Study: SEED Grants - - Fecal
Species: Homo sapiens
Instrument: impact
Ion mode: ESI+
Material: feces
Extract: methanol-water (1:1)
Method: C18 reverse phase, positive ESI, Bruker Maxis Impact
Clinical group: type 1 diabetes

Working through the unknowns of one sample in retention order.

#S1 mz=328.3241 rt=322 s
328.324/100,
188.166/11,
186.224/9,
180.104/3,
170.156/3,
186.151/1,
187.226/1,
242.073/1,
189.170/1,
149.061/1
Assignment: Ion C20H42NO2+, likely [M]+ of C20H42NO2; structure open.
Candidates for C20H41NO2 [M]+, with the chance of each: 8-[decyl(dimethyl)azaniumyl]octanoate, CCCCCCCCCC[N+](C)(C)CCCCCCCC(=O)[O-] 0.18; other 0.82
Peak formulas, by exact mass: 170.156 = C10H20NO+; 186.151 = C10H20NO2+; 186.224 = C12H28N+; 188.166 = C10H22NO2+; 328.324 = C20H42NO2+ precursor

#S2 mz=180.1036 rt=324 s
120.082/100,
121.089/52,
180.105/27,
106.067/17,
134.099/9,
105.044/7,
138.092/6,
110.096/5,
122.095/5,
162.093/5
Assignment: Ion C10H14NO2+, likely [M+H]+ of C10H13NO2; structure open. Likely class: Pyridines and derivatives.
Peak formulas, by exact mass: 106.067 = C7H8N+ loss of C3H6O2; 110.096 = C7H12N+ loss of C3H2O2; 120.082 = C8H10N+ loss of C2H4O2; 134.099 = C9H12N+ loss of CH2O2; 138.092 = C8H12NO+ loss of C2H2O; 162.093 = C10H12NO+ loss of H2O; 180.105 = C10H14NO2+ precursor

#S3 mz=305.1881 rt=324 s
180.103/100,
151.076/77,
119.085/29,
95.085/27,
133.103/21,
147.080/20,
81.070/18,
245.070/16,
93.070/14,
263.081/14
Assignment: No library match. Formula candidates: C17H25N2O3+ (75% of fragment height).

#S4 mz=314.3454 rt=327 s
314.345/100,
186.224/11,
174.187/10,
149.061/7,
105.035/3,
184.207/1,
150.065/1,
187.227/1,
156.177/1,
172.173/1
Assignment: Tentatively decyl-(8-hydroxyoctyl)-dimethylazanium, CCCCCCCCCC[N+](C)(C)CCCCCCCCO or a related isomer (C20H44NO, [M]+).
Candidates for C20H44NO [M]+, with the chance of each: decyl-(8-hydroxyoctyl)-dimethylazanium, CCCCCCCCCC[N+](C)(C)CCCCCCCCO 0.61; other 0.39
Peak formulas, by exact mass: 156.177 = C10H22N+; 172.173 = C10H22NO+; 174.187 = C10H24NO+; 184.207 = C12H26N+; 186.224 = C12H28N+; 314.345 = C20H44NO+ precursor

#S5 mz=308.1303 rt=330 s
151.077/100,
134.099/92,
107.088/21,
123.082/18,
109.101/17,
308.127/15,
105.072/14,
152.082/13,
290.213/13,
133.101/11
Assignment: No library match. Formula candidates: C19H18NO3+ (84% of fragment height); C16H22NO3S+ (84% of fragment height). Small ions: 107.088 C8H11+.

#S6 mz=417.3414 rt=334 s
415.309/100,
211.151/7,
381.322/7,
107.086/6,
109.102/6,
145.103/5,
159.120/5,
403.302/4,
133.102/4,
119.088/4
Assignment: Tentative composition C27H45O3+. A better scan would help confirm this. Some main peaks are unassigned, so the spectrum may be mixed.

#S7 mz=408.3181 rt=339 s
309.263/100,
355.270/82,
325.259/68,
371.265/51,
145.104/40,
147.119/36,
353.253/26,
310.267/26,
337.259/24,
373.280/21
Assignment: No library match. No confident formula. Losses from the precursor: H2O + NH3 to 373.280.

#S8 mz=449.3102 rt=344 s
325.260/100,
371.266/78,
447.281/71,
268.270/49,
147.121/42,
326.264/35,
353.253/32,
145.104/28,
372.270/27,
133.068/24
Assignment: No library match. No confident formula. Losses from the precursor: C6H6 to 371.266.

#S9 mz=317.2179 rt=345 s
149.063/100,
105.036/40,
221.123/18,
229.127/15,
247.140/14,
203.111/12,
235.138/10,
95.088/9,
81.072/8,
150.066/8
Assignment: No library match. No confident formula. Small ions: 81.072 C6H9+.

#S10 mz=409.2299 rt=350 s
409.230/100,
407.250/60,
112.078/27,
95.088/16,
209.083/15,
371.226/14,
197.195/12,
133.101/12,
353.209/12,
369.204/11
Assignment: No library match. No confident formula. Small ions: 95.088 C7H11+.

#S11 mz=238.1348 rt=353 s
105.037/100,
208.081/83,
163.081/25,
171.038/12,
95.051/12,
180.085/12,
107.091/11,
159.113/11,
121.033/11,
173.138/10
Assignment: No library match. No confident formula.

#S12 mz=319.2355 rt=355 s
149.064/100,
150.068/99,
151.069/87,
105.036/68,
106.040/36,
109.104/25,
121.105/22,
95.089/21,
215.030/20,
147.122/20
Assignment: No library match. No confident formula.

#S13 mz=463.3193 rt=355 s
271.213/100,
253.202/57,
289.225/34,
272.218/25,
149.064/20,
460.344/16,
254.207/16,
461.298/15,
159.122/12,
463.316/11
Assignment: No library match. No confident formula.

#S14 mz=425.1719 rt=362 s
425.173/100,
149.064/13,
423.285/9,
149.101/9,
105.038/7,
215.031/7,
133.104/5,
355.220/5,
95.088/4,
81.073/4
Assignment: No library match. No confident formula. Small ions: 95.088 C7H11+.

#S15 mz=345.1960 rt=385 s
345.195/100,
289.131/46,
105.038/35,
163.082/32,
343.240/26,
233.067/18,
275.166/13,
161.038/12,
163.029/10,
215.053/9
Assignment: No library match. No confident formula.
